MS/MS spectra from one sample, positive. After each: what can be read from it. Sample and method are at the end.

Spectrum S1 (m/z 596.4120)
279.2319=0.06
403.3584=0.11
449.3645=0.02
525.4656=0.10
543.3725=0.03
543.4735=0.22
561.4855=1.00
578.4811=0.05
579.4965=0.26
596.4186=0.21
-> Best ion formula, uncertain: C33H58NO8+. Much of the strong signal is not assigned to this ion. tR 177 s.

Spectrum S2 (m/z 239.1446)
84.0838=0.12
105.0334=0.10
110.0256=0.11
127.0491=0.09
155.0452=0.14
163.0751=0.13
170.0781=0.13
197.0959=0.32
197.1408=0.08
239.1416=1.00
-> Formula: undetermined. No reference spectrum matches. tR 178 s.

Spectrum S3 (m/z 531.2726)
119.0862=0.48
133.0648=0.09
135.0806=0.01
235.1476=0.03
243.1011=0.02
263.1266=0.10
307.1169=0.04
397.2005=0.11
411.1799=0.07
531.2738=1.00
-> Fragments with one fitting formula: 119.0862 C9H11+. Tentative formulas, best first: C33H39O6+ (score 0.29, explains 93%); C26H44O9P+ (score 0.12, explains 93%). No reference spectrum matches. tR 181 s.

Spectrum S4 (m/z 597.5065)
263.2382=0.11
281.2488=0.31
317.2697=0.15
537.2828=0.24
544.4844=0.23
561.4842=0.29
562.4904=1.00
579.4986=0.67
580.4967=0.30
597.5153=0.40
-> Best ion formula, uncertain: C36H69O6+. tR 181 s.

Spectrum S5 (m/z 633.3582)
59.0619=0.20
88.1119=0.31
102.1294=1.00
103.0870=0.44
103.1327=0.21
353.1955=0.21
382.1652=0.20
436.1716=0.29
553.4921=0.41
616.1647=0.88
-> Fragments with one fitting formula: 103.0870 C4H11N2O+, 88.1119 C5H14N+. Formula: undetermined. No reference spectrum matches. tR 182 s.

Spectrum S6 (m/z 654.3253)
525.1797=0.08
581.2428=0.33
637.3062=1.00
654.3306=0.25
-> C33H54NO8P2+; most likely C33H50O8P2 as [M+NH4]+. No structure assigned. tR 182 s.
Assigned peaks: m/z 654.3306 C33H54NO8P2+ precursor | m/z 637.3062 C33H51O8P2+ (NH3 lost) | m/z 581.2428 C29H43O8P2+ (C4H11N lost) | m/z 525.1797 C25H35O8P2+ (C8H19N lost)
Possible structures for C33H50O8P2 [M+NH4]+ (probability): CC(C)(C)c1ccc(OP2(=O)OCC3(CO2)COP(=O)(Oc2ccc(C(C)(C)C)cc2C(C)(C)C)OC3)c(C(C)(C)C)c1, p=38% | other, p=62%

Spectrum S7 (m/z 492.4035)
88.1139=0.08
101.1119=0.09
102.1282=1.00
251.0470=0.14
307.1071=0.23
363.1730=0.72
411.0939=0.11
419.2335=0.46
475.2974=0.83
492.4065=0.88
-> Best ion formula, uncertain: C30H54NO4+. This spectrum alone may not be enough to confirm it. tR 184 s.

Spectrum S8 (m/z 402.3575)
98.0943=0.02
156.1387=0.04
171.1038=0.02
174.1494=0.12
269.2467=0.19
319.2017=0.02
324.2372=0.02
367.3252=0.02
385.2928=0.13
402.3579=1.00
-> Best ion formula, uncertain: C23H48NO4+. A better scan would help confirm this. tR 187 s.
Assigned peaks: m/z 402.3579 C23H48NO4+ precursor | m/z 269.2467 C17H33O2+ (C6H15NO2 lost) | m/z 174.1494 C9H20NO2+ | m/z 156.1387 C9H18NO+

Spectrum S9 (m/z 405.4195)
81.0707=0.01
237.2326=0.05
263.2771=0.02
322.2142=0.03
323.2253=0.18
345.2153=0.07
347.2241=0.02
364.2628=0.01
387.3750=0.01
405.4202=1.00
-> Best ion formula, uncertain: C27H53N2+. This ion alone may not settle the call. tR 187 s.

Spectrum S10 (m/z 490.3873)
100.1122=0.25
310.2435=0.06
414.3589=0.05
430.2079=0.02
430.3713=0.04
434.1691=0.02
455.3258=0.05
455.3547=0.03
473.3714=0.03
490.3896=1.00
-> C30H52NO4+; most likely C30H51NO4 as [M+H]+. No structure assigned. A better scan would help confirm this. tR 187 s.
Assigned peaks: m/z 490.3896 C30H52NO4+ precursor | m/z 455.3547 C30H47O3+ (H2O + NH3 lost) | m/z 414.3589 C24H48NO4+ (C6H4 lost) | m/z 100.1122 C6H14N+

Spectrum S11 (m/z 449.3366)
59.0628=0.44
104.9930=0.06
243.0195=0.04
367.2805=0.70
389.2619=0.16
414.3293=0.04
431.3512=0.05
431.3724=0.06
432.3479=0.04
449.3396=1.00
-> Best ion formula, uncertain: C26H45N2O4+. This ion alone may not settle the call. tR 189 s.

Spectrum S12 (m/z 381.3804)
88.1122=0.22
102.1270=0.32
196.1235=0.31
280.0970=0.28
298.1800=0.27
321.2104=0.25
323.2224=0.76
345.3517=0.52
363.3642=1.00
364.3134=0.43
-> Fragments with one fitting formula: 102.1270 C6H16N+, 88.1122 C5H14N+. Formula: undetermined. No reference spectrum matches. tR 195 s.

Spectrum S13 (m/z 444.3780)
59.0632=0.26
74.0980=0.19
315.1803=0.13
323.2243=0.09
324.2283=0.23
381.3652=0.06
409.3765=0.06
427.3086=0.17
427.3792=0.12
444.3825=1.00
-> Formula: undetermined. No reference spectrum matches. tR 198 s.

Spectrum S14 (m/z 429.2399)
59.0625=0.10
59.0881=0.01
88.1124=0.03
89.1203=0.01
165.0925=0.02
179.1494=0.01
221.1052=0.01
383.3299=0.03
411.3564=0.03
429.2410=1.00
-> Fragments with one fitting formula: 88.1124 C5H14N+. Formula: undetermined. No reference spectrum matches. tR 202 s.

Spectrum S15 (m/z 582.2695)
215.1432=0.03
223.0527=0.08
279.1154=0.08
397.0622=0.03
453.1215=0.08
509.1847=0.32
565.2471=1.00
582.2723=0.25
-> Best ion formula, uncertain: C29H46NO7P2+. tR 208 s.
Assigned peaks: m/z 582.2723 C29H46NO7P2+ precursor | m/z 565.2471 C29H43O7P2+ (NH3 lost) | m/z 509.1847 C25H35O7P2+ (C4H11N lost) | m/z 453.1215 C21H27O7P2+ (C8H19N lost) | m/z 223.0527 C11H12O3P+

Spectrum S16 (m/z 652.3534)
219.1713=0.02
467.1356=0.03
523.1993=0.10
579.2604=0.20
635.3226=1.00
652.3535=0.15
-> Best ion formula, uncertain: C34H56NO7P2+. tR 221 s.
Assigned peaks: m/z 652.3535 C34H56NO7P2+ precursor | m/z 635.3226 C34H53O7P2+ (NH3 lost) | m/z 579.2604 C30H45O7P2+ (C4H11N lost) | m/z 523.1993 C26H37O7P2+ (C8H19N lost)

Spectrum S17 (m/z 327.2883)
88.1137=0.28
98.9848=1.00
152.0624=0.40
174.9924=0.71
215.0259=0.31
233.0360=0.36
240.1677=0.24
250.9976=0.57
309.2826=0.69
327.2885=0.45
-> Formula: undetermined. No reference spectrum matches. tR 222 s.

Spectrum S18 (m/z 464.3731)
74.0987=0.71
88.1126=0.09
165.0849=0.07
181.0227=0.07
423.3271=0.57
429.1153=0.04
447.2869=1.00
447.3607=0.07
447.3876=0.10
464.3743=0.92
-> Best ion formula, uncertain: C28H50NO4+. A better scan would help confirm this. Much of the strong signal is not assigned to this ion. tR 222 s.

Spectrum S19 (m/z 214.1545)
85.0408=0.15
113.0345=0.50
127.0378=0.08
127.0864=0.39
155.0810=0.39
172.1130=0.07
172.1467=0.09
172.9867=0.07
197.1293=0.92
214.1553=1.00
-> Best ion formula, uncertain: C10H20N3O2+. tR 224 s.
Assigned peaks: m/z 214.1553 C10H20N3O2+ precursor | m/z 197.1293 C10H17N2O2+ (NH3 lost) | m/z 155.0810 C7H11N2O2+ (C3H9N lost) | m/z 127.0864 C6H11N2O+ (C4H9NO lost) | m/z 113.0345 C4H5N2O2+ (C6H15N lost)

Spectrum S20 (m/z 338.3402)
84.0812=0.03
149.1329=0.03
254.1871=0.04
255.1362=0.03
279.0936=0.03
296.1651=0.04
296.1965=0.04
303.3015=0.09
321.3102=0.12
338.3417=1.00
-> Best ion formula, uncertain: C22H44NO+. tR 225 s.

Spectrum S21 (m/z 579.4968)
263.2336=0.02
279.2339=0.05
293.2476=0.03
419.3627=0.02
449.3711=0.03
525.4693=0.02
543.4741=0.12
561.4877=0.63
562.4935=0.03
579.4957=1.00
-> Best ion formula, uncertain: C36H67O5+. A better scan would help confirm this. tR 226 s.
Assigned peaks: m/z 579.4957 C36H67O5+ precursor | m/z 561.4877 C36H65O4+ (H2O lost) | m/z 543.4741 C36H63O3+ (2 H2O lost) | m/z 293.2476 C19H33O2+ | m/z 279.2339 C18H31O2+
Possible structures for C36H66O5 [M+H]+ (probability): CCCCCCC(O)CC=CCCCCCCCC(=O)OC(=O)CCCCCCCC=CCC(O)CCCCCC, p=8% | other, p=92%

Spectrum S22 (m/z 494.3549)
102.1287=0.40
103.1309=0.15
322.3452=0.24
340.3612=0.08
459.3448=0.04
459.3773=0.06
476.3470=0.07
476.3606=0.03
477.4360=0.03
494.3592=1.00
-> Mass differences fit H2O to 476.3470. Fragments with one fitting formula: 102.1287 C6H16N+. Formula: undetermined. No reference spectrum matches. tR 228 s.

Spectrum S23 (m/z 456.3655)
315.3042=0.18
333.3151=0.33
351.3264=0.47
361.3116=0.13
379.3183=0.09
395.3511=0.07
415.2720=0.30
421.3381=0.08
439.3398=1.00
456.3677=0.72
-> C26H50NO5+; most likely C26H46O5 as [M+NH4]+. No structure assigned. tR 240 s.
Assigned peaks: m/z 456.3677 C26H50NO5+ precursor | m/z 439.3398 C26H47O5+ (NH3 lost) | m/z 395.3511 C25H47O3+ (CH3NO2 lost) | m/z 361.3116 C24H41O2+ (C2H9NO3 lost) | m/z 351.3264 C23H43O2+ (C3H7NO3 lost) | m/z 333.3151 C23H41O+ (C3H9NO4 lost) | m/z 315.3042 C23H39+ (C3H11NO5 lost)
Possible structures for C26H46O5 [M+NH4]+ (probability): CCCCCCCCCCCCCCCCCC=C1CC(CO)(COC(C)=O)OC1=O, p=23% | other, p=77%

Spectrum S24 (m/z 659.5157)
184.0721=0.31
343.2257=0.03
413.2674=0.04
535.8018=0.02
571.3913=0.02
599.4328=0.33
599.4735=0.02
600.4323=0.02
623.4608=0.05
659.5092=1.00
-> C36H72N2O6P+; most likely C36H71N2O6P as [M+H]+. No structure assigned. tR 246 s.

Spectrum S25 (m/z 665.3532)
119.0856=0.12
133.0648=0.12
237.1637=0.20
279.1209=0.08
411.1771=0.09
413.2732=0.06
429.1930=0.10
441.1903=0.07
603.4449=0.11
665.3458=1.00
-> Fragments with one fitting formula: 119.0856 C9H11+. Formula: undetermined. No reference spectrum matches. tR 252 s.

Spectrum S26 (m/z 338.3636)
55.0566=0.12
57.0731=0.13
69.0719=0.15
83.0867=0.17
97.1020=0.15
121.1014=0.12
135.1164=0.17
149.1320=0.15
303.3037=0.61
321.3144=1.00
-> Fragments with one fitting formula: 135.1164 C10H15+, 121.1014 C9H13+, 97.1020 C7H13+. Formula: undetermined. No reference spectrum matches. tR 266 s.

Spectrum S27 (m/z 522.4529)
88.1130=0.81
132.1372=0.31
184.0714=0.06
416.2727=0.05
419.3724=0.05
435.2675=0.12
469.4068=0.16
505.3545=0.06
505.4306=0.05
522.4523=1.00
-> Fragments with one fitting formula: 88.1130 C5H14N+. Formula: undetermined. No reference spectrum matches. tR 269 s.

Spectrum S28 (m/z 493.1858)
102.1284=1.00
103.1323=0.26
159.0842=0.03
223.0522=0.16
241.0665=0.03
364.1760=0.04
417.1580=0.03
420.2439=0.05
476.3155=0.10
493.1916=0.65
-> Best ion formula, uncertain: C25H35O6P2+. A better scan would help confirm this. tR 275 s.

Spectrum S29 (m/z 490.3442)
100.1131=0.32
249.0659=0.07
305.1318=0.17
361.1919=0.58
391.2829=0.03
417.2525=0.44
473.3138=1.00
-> Fragments with one fitting formula: 100.1131 C6H14N+. Tentative formulas, best first: C31H44N3O2+ (score 0.16, explains 83%). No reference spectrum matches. tR 277 s.

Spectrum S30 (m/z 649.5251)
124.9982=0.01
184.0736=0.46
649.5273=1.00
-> C35H74N2O6P+; most likely C35H73N2O6P as [M+H]+. No structure assigned. Likely class: Sphingolipids. tR 278 s.
Assigned peaks: m/z 649.5273 C35H74N2O6P+ precursor | m/z 184.0736 C5H15NO4P+

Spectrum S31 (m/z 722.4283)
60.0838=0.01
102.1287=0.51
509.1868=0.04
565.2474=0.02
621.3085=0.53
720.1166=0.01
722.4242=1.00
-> Fragments with one fitting formula: 102.1287 C6H16N+. Tentative formulas, best first: C35H64NO14+ (score 0.12, explains 81%). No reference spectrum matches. tR 278 s.

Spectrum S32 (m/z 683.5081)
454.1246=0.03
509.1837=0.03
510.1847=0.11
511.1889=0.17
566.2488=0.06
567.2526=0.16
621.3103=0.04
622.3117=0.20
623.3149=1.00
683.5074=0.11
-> Best ion formula, uncertain: C36H73N2NaO6P+. Much of the strong signal is not assigned to this ion. tR 280 s.

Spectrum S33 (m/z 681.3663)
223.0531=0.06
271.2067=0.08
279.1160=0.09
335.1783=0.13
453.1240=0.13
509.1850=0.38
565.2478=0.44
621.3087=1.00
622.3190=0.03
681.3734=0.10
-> Tentative formulas, best first: C36H57O10S+ (score 0.15, explains 100%). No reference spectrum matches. tR 282 s.

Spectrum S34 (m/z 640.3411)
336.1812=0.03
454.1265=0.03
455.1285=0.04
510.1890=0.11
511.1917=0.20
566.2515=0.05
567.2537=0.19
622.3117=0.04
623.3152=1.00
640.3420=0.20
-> Mass differences fit NH3 to 623.3152. Tentative formulas, best first: C35H50N3O6S+ (score 0.31, explains 84%). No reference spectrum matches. tR 284 s.

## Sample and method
Species: Homo sapiens
Clinical group: scleroderma, low risk of PAH
Treatment: peak exercise
Material: plasma
Method: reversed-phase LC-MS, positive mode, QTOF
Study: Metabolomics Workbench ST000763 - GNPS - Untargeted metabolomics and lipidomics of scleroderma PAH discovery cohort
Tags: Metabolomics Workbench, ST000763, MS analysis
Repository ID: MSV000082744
